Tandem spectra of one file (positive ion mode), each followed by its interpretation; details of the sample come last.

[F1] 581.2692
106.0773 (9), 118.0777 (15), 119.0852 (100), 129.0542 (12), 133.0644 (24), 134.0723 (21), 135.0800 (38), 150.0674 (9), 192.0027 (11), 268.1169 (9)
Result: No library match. No confident formula. Small ions: 119.0852 C9H11+. Retention 11.7 min.

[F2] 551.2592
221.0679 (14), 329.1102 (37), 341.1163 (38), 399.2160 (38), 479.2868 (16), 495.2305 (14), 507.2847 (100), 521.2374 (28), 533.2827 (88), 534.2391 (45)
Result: Tentative composition C30H40NaO8+. A better scan would help confirm this. Retention 11.3 min.

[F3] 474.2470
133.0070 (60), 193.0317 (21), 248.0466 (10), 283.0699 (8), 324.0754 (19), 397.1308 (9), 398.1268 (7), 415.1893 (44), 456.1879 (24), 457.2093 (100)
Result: Tentative composition C26H36NO7+. A better scan would help confirm this. Some main peaks are unassigned, so the spectrum may be mixed. Retention 11.4 min.

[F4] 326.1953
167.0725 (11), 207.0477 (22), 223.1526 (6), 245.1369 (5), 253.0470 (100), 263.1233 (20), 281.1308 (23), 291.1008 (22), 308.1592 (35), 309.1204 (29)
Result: Composition C17H28NO5+; not identified further. A better scan would help confirm this. Some main peaks are unassigned, so the spectrum may be mixed. Retention 11.3 min.

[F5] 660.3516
173.0466 (34, C10H7NO2+•), 191.0454 (2), 457.2487 (2), 475.2653 (10, C27H39O7+), 493.2674 (100, C26H39NO8+•), 607.3252 (1), 625.2600 (25), 642.4165 (5), 643.3510 (12, C39H49NO7+•)
Result: Composition C39H50NO8+; not identified further. A better scan would help confirm this. Retention 11.6 min.

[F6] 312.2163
123.0437 (19, C7H7O2+), 165.0543 (100, C9H9O3+), 165.1265 (11, C11H17O+), 183.0648 (28, C9H11O4+), 239.1276 (9, C13H19O4+), 249.1850 (11, C16H25O2+), 267.1947 (43, C16H27O3+), 277.1795 (10, C17H25O3+), 284.2221 (16, C16H30NO3+), 294.1567 (14)
Result: Likely formula C17H26O4 ([M+NH4]+, ion C17H30NO4+). Retention 11.4 min.

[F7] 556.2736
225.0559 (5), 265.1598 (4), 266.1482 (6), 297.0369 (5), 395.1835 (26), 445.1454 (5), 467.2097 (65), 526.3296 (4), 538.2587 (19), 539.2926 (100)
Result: Tentative composition C27H42NO11+. A better scan would help confirm this. Retention 11.7 min.

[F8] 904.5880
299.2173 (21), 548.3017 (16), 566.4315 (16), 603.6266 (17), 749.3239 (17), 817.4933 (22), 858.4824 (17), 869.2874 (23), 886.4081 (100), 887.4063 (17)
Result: Tentative composition C47H87NO13P+. Retention 11.3 min.

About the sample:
Source: Homo sapiens
Acquired on: LTQ Orbitrap Velos
Study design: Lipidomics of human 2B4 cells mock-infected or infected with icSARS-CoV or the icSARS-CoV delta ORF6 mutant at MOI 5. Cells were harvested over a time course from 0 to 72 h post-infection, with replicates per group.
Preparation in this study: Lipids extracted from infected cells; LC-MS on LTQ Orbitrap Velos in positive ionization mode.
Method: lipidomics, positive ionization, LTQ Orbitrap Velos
Dose: MOI 5
Time: 12 h post-infection
Treatment: icSARS-CoV infection
Material: cells
Strain: 2B4
Dataset: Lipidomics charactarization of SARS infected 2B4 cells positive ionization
Tags: proteomics
